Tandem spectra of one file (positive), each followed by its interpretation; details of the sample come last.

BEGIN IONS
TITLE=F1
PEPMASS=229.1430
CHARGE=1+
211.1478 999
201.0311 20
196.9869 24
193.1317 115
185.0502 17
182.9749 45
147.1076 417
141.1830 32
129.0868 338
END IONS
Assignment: Ion formula probably C12H21O4+. A better scan would help confirm this. Some main peaks are unassigned, so the spectrum may be mixed. RT 1.5 min.

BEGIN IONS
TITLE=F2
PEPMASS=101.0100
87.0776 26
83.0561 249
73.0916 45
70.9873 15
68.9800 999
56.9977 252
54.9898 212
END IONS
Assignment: Likely inorganic or metal-containing ion. A better scan would help confirm this. Confidence 0.78. RT 1.5 min.

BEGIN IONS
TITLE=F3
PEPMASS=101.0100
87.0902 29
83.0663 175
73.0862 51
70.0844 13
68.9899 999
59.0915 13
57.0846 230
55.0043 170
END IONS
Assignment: Likely inorganic or metal-containing ion. A better scan would help confirm this. Confidence 0.78. RT 1.5 min.

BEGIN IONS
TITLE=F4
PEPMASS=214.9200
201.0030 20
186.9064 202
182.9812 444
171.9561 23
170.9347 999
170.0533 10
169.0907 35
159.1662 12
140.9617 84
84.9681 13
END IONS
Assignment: Likely inorganic or metal-containing ion. A better scan would help confirm this. Confidence 0.78. RT 1.6 min.

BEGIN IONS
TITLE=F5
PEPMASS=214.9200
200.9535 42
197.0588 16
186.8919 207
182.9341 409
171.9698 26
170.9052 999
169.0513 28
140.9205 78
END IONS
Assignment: Likely inorganic or metal-containing ion. A better scan would help confirm this. Confidence 0.78. RT 1.6 min.

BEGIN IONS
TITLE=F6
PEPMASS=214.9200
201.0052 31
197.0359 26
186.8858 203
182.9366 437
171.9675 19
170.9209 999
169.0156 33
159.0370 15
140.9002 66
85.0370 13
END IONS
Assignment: Likely inorganic or metal-containing ion. A better scan would help confirm this. Confidence 0.78. RT 1.6 min.

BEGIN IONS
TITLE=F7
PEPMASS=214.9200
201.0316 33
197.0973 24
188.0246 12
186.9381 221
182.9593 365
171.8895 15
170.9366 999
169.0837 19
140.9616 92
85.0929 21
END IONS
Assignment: Likely inorganic or metal-containing ion. A better scan would help confirm this. Confidence 0.78. RT 1.6 min.

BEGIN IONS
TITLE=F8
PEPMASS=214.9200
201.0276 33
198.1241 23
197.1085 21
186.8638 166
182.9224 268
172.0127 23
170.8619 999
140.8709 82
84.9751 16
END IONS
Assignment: Likely inorganic or metal-containing ion. Confidence 0.65. RT 1.6 min.

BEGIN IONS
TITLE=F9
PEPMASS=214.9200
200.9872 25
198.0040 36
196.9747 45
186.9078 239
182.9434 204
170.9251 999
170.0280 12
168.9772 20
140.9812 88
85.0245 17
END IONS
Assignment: Likely inorganic or metal-containing ion. Confidence 0.80. RT 1.6 min.

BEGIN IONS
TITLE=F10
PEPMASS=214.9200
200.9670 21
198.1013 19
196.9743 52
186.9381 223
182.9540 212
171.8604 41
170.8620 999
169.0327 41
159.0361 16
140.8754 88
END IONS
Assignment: Likely inorganic or metal-containing ion. Confidence 0.65. RT 1.7 min.

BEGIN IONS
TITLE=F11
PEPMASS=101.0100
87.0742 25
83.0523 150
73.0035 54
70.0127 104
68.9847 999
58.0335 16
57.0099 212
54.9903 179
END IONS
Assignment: Likely inorganic or metal-containing ion. A better scan would help confirm this. Confidence 0.78. RT 1.7 min.

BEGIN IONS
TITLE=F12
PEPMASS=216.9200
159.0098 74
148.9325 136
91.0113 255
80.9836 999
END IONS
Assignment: Likely inorganic or metal-containing ion. A better scan would help confirm this. Confidence 0.78. RT 1.8 min.

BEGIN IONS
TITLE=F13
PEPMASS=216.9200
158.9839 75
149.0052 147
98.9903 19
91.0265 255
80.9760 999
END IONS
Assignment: Likely inorganic or metal-containing ion. A better scan would help confirm this. Confidence 0.78. RT 1.8 min.

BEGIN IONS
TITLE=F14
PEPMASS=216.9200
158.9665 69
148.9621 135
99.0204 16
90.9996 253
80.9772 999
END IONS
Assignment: Likely inorganic or metal-containing ion. A better scan would help confirm this. Confidence 0.78. RT 1.8 min.

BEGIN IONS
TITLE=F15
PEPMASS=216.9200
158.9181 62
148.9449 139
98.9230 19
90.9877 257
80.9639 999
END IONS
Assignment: Likely inorganic or metal-containing ion. Confidence 0.80. RT 1.8 min.

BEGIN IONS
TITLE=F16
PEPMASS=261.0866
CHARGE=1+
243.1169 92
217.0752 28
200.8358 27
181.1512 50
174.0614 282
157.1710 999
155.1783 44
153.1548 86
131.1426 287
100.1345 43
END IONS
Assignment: The ion is C8H18N2NaO4S+. A better scan would help confirm this. Some main peaks are unassigned, so the spectrum may be mixed. RT 1.8 min.

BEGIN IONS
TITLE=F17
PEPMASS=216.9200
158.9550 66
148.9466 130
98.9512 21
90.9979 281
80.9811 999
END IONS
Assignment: Likely inorganic or metal-containing ion. A better scan would help confirm this. Confidence 0.78. RT 1.8 min.

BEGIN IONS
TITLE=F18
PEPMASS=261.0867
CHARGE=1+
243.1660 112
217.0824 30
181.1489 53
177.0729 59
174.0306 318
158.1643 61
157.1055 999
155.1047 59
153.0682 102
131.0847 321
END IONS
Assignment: The ion is C8H18N2NaO4S+. A better scan would help confirm this. Some main peaks are unassigned, so the spectrum may be mixed. RT 1.9 min.

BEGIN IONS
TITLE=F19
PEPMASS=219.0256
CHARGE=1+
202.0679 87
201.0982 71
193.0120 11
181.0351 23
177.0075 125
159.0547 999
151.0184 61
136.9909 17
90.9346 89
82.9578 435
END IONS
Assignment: Likely inorganic or metal-containing ion. A better scan would help confirm this. Confidence 0.78. RT 1.9 min.

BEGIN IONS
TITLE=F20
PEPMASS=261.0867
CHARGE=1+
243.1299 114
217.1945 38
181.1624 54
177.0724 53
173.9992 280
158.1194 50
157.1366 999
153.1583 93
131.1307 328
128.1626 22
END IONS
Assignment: The ion is C8H18N2NaO4S+. A better scan would help confirm this. Some main peaks are unassigned, so the spectrum may be mixed. RT 1.9 min.

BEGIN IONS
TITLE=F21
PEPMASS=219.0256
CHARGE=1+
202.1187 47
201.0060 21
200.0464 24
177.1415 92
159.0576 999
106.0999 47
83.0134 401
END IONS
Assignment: Likely inorganic or metal-containing ion. A better scan would help confirm this. Confidence 0.78. RT 1.9 min.

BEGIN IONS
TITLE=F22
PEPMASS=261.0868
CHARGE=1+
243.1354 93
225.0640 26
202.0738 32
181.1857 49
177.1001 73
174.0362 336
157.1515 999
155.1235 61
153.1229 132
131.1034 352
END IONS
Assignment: The ion is C8H18N2NaO4S+. A better scan would help confirm this. Some main peaks are unassigned, so the spectrum may be mixed. RT 1.9 min.

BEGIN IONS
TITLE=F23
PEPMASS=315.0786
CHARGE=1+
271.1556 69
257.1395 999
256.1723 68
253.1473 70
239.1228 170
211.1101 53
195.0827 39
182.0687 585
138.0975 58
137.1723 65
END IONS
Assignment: Ion formula probably C10H16N2NaO8+. A better scan would help confirm this. Some main peaks are unassigned, so the spectrum may be mixed. RT 1.9 min.

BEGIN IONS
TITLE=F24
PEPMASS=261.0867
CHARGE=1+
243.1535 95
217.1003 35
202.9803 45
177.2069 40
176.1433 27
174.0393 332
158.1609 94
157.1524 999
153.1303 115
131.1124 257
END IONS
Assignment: The ion is C8H18N2NaO4S+. A better scan would help confirm this. Some main peaks are unassigned, so the spectrum may be mixed. RT 1.9 min.

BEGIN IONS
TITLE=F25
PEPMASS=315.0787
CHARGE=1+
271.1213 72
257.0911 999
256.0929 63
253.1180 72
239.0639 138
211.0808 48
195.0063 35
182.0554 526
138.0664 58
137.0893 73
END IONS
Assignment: Ion formula probably C10H16N2NaO8+. A better scan would help confirm this. Some main peaks are unassigned, so the spectrum may be mixed. RT 1.9 min.

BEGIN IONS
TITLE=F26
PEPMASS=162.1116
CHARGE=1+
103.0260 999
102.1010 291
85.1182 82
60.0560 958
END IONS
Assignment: Ion formula probably C7H16NO3+. A better scan would help confirm this. RT 1.9 min.

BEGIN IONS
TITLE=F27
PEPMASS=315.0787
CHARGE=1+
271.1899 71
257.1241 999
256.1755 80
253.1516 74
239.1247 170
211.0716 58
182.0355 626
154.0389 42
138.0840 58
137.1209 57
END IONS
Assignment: Ion formula probably C10H16N2NaO8+. A better scan would help confirm this. Some main peaks are unassigned, so the spectrum may be mixed. RT 1.9 min.

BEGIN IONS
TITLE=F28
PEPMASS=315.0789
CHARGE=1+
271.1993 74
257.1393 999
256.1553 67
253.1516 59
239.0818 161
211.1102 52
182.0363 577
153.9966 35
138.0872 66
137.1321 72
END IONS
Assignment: Ion formula probably C10H16N2NaO8+. A better scan would help confirm this. Some main peaks are unassigned, so the spectrum may be mixed. RT 1.9 min.

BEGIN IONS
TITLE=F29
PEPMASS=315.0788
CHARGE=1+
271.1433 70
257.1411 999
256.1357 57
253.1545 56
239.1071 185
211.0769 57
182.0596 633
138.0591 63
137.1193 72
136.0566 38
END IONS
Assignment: The ion is C10H16N2NaO8+. A better scan would help confirm this. Some main peaks are unassigned, so the spectrum may be mixed. RT 2.0 min.

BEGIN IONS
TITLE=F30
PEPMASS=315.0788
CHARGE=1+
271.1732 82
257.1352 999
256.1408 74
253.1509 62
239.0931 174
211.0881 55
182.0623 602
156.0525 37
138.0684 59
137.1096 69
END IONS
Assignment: The ion is C10H16N2NaO8+. A better scan would help confirm this. Some main peaks are unassigned, so the spectrum may be mixed. RT 2.0 min.

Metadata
Organism or sample type: Homo sapiens
MS platform: LTQ Orbitrap Velos (Thermo Scientific)
Material: maternal plasma
Title: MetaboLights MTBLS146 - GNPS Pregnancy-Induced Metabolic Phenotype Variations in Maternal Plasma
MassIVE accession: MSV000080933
